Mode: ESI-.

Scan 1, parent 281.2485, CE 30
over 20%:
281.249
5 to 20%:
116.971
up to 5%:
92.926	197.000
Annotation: Likely inorganic or metal-containing ion. A better scan would help confirm this. Eluted at 629 s.

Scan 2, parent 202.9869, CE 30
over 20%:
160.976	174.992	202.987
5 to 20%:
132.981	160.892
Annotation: Losses from the precursor: CO to 174.992, C2H2O to 160.976. Tentative formulas, best first: C6H4ClN2O4- (82% of fragment height). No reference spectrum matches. Eluted at 630 s.

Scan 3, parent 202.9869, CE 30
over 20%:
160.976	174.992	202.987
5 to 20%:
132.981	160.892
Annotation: Losses from the precursor: CO to 174.992, C2H2O to 160.976. Tentative formulas, best first: C5H4N2O5P- (77% of fragment height). Assuming C5H4N2O5P-: main product ions: 174.992 C4H4N2O4P-, 160.976 C3H2N2O4P-, 132.981 C2H2N2O3P-. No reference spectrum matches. Eluted at 627 s.

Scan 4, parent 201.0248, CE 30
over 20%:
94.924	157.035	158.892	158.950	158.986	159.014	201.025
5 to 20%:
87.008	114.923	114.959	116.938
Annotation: Likely inorganic or metal-containing ion. Eluted at 628 s.

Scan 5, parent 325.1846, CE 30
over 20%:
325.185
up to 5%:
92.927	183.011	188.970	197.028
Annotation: Best ion formula, uncertain: C18H29O3S-. Eluted at 627 s.

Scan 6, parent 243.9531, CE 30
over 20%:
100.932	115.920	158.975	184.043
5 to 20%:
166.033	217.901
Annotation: Likely inorganic or metal-containing ion. The spectrum may be mixed. Eluted at 629 s.

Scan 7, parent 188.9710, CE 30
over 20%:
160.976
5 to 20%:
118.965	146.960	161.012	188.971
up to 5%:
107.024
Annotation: Likely inorganic or metal-containing ion. Eluted at 629 s.

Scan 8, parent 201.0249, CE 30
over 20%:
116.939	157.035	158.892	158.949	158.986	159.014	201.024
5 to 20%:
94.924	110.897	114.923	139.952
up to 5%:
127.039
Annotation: Likely inorganic or metal-containing ion. Eluted at 630 s.

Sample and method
Source: Homo sapiens
Acquired on: Thermo Q Exactive HF hybrid Orbitrap
Time: 6 days
Method: reversed phase C18, negative mode
Mass range: lowmz
Genotype: HADHA mutant
Material: iPSC-derived cardiomyocytes
Treatment: fatty acid supplementation
Title: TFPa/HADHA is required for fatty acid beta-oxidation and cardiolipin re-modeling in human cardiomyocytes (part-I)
